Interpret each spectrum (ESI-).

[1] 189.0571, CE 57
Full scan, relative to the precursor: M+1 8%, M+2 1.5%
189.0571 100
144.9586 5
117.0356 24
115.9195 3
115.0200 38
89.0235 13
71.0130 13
Formula candidates: C8H13O3S- (55% of fragment height). Observed at 59 s.

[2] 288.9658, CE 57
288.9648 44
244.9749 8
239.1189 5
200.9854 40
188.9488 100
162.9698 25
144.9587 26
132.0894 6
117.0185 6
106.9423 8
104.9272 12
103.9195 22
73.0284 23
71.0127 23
Reads as inorganic or metal-containing ion. Observed at 60 s.

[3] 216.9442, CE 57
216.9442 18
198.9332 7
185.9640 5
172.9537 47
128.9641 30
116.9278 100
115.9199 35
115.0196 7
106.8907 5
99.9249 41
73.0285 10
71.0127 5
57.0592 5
Reads as inorganic or metal-containing ion. Observed at 61 s.

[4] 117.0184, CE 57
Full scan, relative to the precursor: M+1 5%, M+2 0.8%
117.0185 20 precursor
99.0078 11 C4H3O3- loss of H2O
73.0286 100 C3H5O2- loss of CO2
Likely Succinic acid, O=C(O)CCC(=O)O (C4H6O4, [M-H]-). Observed at 61 s.
Candidates for C4H6O4 [M-H]-, with the chance of each: 72% Succinic acid, O=C(O)CCC(=O)O; 28% not listed

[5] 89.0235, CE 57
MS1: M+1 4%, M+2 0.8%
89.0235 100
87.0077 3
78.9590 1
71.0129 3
Likely formula C3H6O3 ([M-H]-, ion C3H5O3-). Observed at 62 s.

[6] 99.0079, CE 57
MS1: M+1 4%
99.0078 100 precursor
71.0127 16 C3H3O2- loss of CO
69.9710 13
55.0179 21 C3H3O- loss of CO2
Likely formula C4H4O3 ([M-H]-, ion C4H3O3-). Observed at 62 s.
Candidates for C4H4O3 [M-H]-, with the chance of each: 41% Succinic anhydride, O=C1CCC(=O)O1; 8% 5-hydroxy-3H-furan-2-one, O=C1CC=C(O)O1; 51% not listed

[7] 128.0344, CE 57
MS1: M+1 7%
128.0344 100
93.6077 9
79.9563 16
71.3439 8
Composition C5H6NO3-; not identified further. This scan alone may not settle the call. Observed at 63 s.

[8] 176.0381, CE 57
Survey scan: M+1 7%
176.0383 67 precursor
128.0345 64 C5H6NO3- loss of CH4S
98.0238 100 C4H4NO2- loss of C2H6OS
84.0443 27 C4H6NO- loss of C2H4O2S
56.8994 12
Likely N-formyl-l-methionine, CSCCC(NC=O)C(=O)O (C6H11NO3S, [M-H]-). Class: Carboxylic acids and derivatives. Observed at 64 s.
Candidates for C6H11NO3S [M-H]-, with the chance of each: 74% N-formyl-l-methionine, CSCCC(NC=O)C(=O)O; 26% not listed

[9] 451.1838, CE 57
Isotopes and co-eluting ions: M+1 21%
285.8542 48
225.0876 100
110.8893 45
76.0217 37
Composition C20H27N4O8-; not identified further. Another ion of the same compound would help confirm this. Much of the strong signal is not assigned to this ion. Observed at 64 s.

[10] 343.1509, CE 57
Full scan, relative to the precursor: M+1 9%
343.1495 30 precursor
299.1609 100 C14H23N2O5- loss of CO2
182.0807 14 C9H12NO3- loss of C6H11NO4
171.1498 17 C9H19N2O- loss of C6H4O6
154.0744 12
137.1672 9
116.0708 35 C5H10NO2-
57.9503 9
Ion formula probably C15H23N2O7-. Observed at 64 s.

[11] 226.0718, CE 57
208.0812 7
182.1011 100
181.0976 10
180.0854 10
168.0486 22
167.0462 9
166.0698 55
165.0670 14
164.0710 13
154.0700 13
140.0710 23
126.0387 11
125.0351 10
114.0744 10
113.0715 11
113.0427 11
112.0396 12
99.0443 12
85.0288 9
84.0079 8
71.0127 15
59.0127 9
Composition C10H12NO5-; not identified further. Another ion of the same compound would help confirm this. The spectrum may be mixed. Observed at 64 s.

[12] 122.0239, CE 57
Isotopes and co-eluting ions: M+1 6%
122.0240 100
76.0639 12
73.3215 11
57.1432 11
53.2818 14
Ion formula probably C6H4NO2-. This scan alone may not settle the call. Observed at 64 s.

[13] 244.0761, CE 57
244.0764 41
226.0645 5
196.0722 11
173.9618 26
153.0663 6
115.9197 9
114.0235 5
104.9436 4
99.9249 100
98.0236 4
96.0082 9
Likely formula C9H15N3O3S ([M-H]-, ion C9H14N3O3S-). Much of the strong signal is not assigned to this ion. Observed at 65 s.

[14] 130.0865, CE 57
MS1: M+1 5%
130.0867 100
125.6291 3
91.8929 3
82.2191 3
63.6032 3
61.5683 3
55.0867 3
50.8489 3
Composition C6H12NO2-; not identified further. This scan alone may not settle the call. Observed at 65 s.

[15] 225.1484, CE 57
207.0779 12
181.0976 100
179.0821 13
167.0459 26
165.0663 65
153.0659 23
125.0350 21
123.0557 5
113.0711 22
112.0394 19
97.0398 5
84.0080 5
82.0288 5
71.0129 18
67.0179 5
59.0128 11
Unknown. The spectrum may be mixed. Observed at 65 s.

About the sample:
MS platform: Thermo Q Exactive HF hybrid Orbitrap
Sample: dose: 20 µM; treatment: Scopolaminehydrobromide; run type: medium control; medium: Brain Heart Infusion; material: bacterial growth medium; sample source: bacterial growth media
Project: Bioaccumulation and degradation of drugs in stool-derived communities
